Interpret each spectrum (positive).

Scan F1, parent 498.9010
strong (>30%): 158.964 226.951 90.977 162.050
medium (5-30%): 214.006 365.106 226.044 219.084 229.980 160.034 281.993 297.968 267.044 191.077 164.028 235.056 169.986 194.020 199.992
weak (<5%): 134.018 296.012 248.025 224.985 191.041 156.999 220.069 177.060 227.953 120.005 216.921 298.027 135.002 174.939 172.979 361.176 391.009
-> Reads as salt cluster ion (C7H3O10F6Na6+). A better scan would help confirm this. Elutes at 0.3 min.

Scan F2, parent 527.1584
strong (>30%): 527.159 [C18H32NaO16+ precursor]
medium (5-30%): 365.107 [C14H21O11+] 347.094 [C12H20NaO10+]
weak (<5%): 214.005 184.978 219.083 [C7H16NaO6+] 162.053 348.097 194.022 136.077 226.041 135.001 191.077 181.007 196.019 218.986 199.991 202.993 525.295 509.148 [C18H30NaO15+ loss of H2O] 110.069 203.053 [C6H12NaO6+] 397.173 281.986 [C7H6O12+•] 182.077 262.075 351.005 [C7H11O16+] 192.024 304.157 388.944 165.059 192.004 324.046 196.999 326.022 174.038
-> Tentative composition C18H32NaO16+. Class: Organooxygen compounds. Elutes at 0.4 min.

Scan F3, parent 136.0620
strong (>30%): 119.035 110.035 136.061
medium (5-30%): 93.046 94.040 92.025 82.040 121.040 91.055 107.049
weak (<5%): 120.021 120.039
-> Precursor loses NH3 to 119.035. Low-mass fragments fit 91.055 C7H7+. Elutes at 0.4 min.

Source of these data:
Organism or sample type: Rattus norvegicus
MS platform: impact
Method: C18 reversed-phase UHPLC, positive mode, Bruker maXis Impact
Material: cecal content
